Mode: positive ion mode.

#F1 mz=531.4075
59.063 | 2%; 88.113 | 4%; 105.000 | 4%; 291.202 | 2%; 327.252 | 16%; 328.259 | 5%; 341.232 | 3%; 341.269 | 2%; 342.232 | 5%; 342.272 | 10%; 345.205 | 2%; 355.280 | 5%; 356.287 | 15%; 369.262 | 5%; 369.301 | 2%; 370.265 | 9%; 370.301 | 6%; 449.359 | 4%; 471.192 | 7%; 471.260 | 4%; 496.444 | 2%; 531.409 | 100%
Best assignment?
Tentative composition C29H56NO7+. What was isolated is the M+1 isotope of that ion. Elutes at 16.7 min.

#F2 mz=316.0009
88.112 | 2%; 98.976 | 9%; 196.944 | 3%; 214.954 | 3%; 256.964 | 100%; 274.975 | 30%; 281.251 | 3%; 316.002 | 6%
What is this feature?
Reads as inorganic or metal-containing ion. (p = 0.80). Elutes at 16.9 min.

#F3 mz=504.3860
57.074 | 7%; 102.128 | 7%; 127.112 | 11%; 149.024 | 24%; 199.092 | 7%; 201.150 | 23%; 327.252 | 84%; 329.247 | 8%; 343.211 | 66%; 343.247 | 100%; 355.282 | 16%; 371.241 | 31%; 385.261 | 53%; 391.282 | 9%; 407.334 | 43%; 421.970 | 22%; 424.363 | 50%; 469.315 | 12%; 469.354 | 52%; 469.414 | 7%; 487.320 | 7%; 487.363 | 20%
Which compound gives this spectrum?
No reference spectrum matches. Formula: undetermined. Precursor loses NH3 to 487.363. Small ions: 102.128 C6H16N+. Elutes at 17.1 min.

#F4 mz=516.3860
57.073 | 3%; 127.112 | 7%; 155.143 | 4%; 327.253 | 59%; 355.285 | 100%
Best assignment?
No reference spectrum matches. Ranked ion formulas (unconfirmed): C28H54NO7+ (94% of fragment height). Elutes at 17.7 min.

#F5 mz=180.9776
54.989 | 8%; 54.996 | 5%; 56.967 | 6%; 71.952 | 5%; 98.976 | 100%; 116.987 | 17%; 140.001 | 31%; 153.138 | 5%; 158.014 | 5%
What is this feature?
Reads as inorganic or metal-containing ion. (p = 0.80). Elutes at 18.1 min.

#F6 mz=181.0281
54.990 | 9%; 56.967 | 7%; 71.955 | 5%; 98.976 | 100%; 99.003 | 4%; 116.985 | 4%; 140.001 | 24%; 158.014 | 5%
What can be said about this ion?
Reads as calcium adduct ion (CaC6H9N2O2+). (p = 0.89). Elutes at 18.2 min.

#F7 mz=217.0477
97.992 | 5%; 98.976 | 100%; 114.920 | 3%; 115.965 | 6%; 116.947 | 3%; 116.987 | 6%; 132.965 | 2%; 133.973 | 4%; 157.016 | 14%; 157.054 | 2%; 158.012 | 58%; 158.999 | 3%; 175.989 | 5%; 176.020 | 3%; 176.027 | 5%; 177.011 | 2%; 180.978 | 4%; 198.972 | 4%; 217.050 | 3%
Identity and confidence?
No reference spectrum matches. Ranked ion formulas (unconfirmed): C7H10ClN4O2+ (47% of fragment height). Elutes at 18.3 min.

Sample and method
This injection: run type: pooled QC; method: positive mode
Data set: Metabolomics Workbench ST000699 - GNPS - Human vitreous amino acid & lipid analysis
